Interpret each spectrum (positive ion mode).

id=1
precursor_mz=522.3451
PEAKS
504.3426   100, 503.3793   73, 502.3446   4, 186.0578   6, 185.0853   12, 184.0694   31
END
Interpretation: Composition C26H51NO7P+; not identified further. The selected precursor is its M+2 isotope peak. tR 6.9 min.

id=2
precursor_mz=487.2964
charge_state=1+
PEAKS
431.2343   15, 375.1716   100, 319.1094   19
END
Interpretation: Tentatively CC(C)(C)c1cc2c(c(C(C)(C)C)c1)OP(=O)(O)Oc1c(cc(C(C)(C)C)cc1C(C)(C)C)C2 (C29H43O4P, [M+H]+). Class: Organic phosphoric acids and derivatives. tR 6.2 min.
Candidates for C29H43O4P [M+H]+, with the chance of each: CC(C)(C)c1cc2c(c(C(C)(C)C)c1)OP(=O)(O)Oc1c(cc(C(C)(C)C)cc1C(C)(C)C)C2 (0.53); CC(C)(C)c1ccc2c(C(C)(C)C)c1Cc1c(C(C)(C)C)ccc(c1C(C)(C)C)OP(=O)(O)O2 (0.04); COP1(=O)Oc2c(cc(C(C)(C)C)cc2C(C)(C)C)-c2cc(C(C)(C)C)cc(C(C)(C)C)c2O1 (0.04); CC(C)(C)c1cc2c(c(C(C)(C)C)c1)Cc1c(cc(C(C)(C)C)cc1C(C)(C)C)OP(=O)(O)O2 (0.04); other (0.35)
Fragment ions: 319.1094 = C17H20O4P+; 375.1716 = C21H28O4P+; 431.2343 = C25H36O4P+ (loss of C4H8)

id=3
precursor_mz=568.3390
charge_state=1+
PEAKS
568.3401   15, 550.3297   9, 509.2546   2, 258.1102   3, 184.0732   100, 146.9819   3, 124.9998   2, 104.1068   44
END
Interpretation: Likely the lipid LPC 22:6 (C30H50NO7P, [M+H]+). tR 6.6 min.
Fragment ions: 104.1068 = C5H14NO+; 184.0732 = C5H15NO4P+; 550.3297 = C30H49NO6P+ (loss of H2O); 568.3401 = precursor

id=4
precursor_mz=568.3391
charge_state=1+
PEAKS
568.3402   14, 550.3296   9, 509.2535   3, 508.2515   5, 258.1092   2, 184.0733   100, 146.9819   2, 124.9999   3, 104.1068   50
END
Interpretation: Likely the lipid LPC 22:6 (C30H50NO7P, [M+H]+). tR 6.7 min.
Fragment ions: 104.1068 = C5H14NO+; 184.0733 = C5H15NO4P+; 550.3296 = C30H49NO6P+ (loss of H2O); 568.3402 = precursor

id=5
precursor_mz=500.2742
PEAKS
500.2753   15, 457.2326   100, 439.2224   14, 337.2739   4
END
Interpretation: A weak lead: LPE 18:2, C23H44NO7P, [M+Na]+. tR 7.1 min.
Fragment ions: 337.2739 = C21H37O3+; 439.2224 = C21H37NaO6P+ (loss of C2H7NO); 457.2326 = C21H39NaO7P+ (loss of C2H5N); 500.2753 = precursor

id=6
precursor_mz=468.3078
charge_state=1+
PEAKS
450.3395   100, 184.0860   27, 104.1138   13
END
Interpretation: Composition C22H47NO7P+; not identified further. This scan alone may not settle the call. Some main peaks are unassigned, so the spectrum may be mixed. tR 6.3 min.

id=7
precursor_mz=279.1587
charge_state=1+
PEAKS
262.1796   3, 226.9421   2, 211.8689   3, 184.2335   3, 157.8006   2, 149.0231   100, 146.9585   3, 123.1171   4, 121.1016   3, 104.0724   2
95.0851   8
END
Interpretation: Tentatively Dibutyl phthalate, CCCCOC(=O)c1ccccc1C(=O)OCCCC or a related isomer (C16H22O4, [M+H]+). Class: Benzene and substituted derivatives. tR 6.1 min.
Candidates for C16H22O4 [M+H]+, with the chance of each: Dibutyl phthalate, CCCCOC(=O)c1ccccc1C(=O)OCCCC (0.51); Diisobutyl phthalate, CC(C)COC(=O)c1ccccc1C(=O)OCC(C)C (0.07); MEHP, CCCCC(CC)COC(=O)c1ccccc1C(=O)O (0.05); other (0.37)
Fragment ions: 95.0851 = C7H11+; 123.1171 = C9H15+; 149.0231 = C8H5O3+

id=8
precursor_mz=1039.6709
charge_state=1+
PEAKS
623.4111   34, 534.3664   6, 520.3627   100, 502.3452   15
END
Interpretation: Ion formula probably C52H101N2O14P2+. This scan alone may not settle the call. Some main peaks are unassigned, so the spectrum may be mixed. tR 6.9 min.

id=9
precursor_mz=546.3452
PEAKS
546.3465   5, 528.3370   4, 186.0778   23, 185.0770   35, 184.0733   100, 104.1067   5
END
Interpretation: Ion formula probably C28H51NO7P+. The selected precursor is its M+2 isotope peak. tR 6.7 min.

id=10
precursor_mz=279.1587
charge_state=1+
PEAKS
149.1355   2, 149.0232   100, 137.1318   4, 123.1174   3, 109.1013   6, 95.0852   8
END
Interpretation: Tentatively Dibutyl phthalate, CCCCOC(=O)c1ccccc1C(=O)OCCCC or a related isomer (C16H22O4, [M+H]+). Class: Benzene and substituted derivatives. tR 6.4 min.
Candidates for C16H22O4 [M+H]+, with the chance of each: Dibutyl phthalate, CCCCOC(=O)c1ccccc1C(=O)OCCCC (0.51); Diisobutyl phthalate, CC(C)COC(=O)c1ccccc1C(=O)OCC(C)C (0.07); MEHP, CCCCC(CC)COC(=O)c1ccccc1C(=O)O (0.05); other (0.37)
Fragment ions: 95.0852 = C7H11+; 109.1013 = C8H13+; 137.1318 = C10H17+; 149.0232 = C8H5O3+

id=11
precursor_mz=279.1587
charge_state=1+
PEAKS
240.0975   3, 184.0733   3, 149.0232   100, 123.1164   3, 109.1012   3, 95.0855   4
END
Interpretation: Tentatively Dibutyl phthalate, CCCCOC(=O)c1ccccc1C(=O)OCCCC or a related isomer (C16H22O4, [M+H]+). Class: Benzene and substituted derivatives. tR 6.7 min.
Candidates for C16H22O4 [M+H]+, with the chance of each: Dibutyl phthalate, CCCCOC(=O)c1ccccc1C(=O)OCCCC (0.52); Diisobutyl phthalate, CC(C)COC(=O)c1ccccc1C(=O)OCC(C)C (0.07); MEHP, CCCCC(CC)COC(=O)c1ccccc1C(=O)O (0.05); other (0.36)
Fragment ions: 149.0232 = C8H5O3+

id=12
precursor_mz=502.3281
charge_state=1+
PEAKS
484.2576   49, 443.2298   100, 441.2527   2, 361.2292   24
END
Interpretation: Ion formula probably C26H49NO6P+. This scan alone may not settle the call. tR 6.9 min.

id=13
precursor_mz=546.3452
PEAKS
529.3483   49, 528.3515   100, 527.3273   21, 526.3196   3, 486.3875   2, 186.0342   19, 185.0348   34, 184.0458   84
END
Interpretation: Ion formula probably C28H51NO7P+. The selected precursor is its M+2 isotope peak. tR 6.7 min.

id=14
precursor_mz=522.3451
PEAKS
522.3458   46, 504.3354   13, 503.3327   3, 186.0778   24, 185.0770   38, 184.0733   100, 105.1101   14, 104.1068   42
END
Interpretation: Likely the lipid LPC 18:2 (C26H50NO7P, [M+H]+). The selected precursor is its M+2 isotope peak. tR 6.9 min.

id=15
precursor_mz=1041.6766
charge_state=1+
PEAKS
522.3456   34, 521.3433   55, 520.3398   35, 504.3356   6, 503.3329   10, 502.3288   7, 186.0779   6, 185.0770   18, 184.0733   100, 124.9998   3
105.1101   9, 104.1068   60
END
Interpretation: Ion formula probably C52H101N2O14P2+. The selected precursor is its M+2 isotope peak. tR 6.9 min.

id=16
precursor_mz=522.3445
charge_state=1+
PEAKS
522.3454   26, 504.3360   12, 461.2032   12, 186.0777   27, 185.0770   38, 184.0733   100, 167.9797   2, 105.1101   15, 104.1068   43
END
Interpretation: Precursor loses H2O to 504.3360. Low-mass fragments fit 104.1068 C5H14NO+. tR 7.0 min.

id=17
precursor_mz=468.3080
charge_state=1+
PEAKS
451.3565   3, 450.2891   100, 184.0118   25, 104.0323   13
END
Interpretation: Composition C22H47NO7P+; not identified further. This scan alone may not settle the call. Some main peaks are unassigned, so the spectrum may be mixed. tR 6.4 min.

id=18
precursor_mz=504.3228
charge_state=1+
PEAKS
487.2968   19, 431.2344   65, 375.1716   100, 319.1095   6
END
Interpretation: Ion formula probably C29H47NO4P+. tR 6.2 min.
Candidates for C29H43O4P [M+NH4]+, with the chance of each: CC(C)(C)c1cc2c(c(C(C)(C)C)c1)OP(=O)(O)Oc1c(cc(C(C)(C)C)cc1C(C)(C)C)C2 (0.47); other (0.53)
Fragment ions: 319.1095 = C17H20O4P+; 375.1716 = C21H28O4P+; 431.2344 = C25H36O4P+ (loss of C4H11N); 487.2968 = C29H44O4P+ (loss of NH3)

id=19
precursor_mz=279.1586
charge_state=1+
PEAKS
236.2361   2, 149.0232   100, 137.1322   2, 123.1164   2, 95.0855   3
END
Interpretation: Tentatively Dibutyl phthalate, CCCCOC(=O)c1ccccc1C(=O)OCCCC or a related isomer (C16H22O4, [M+H]+). Class: Benzene and substituted derivatives. tR 6.6 min.
Candidates for C16H22O4 [M+H]+, with the chance of each: Dibutyl phthalate, CCCCOC(=O)c1ccccc1C(=O)OCCCC (0.52); Diisobutyl phthalate, CC(C)COC(=O)c1ccccc1C(=O)OCC(C)C (0.07); MEHP, CCCCC(CC)COC(=O)c1ccccc1C(=O)O (0.05); other (0.36)
Fragment ions: 149.0232 = C8H5O3+

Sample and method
Species: Homo sapiens
Mass spectrometer: LTQ Velos ETD
Sample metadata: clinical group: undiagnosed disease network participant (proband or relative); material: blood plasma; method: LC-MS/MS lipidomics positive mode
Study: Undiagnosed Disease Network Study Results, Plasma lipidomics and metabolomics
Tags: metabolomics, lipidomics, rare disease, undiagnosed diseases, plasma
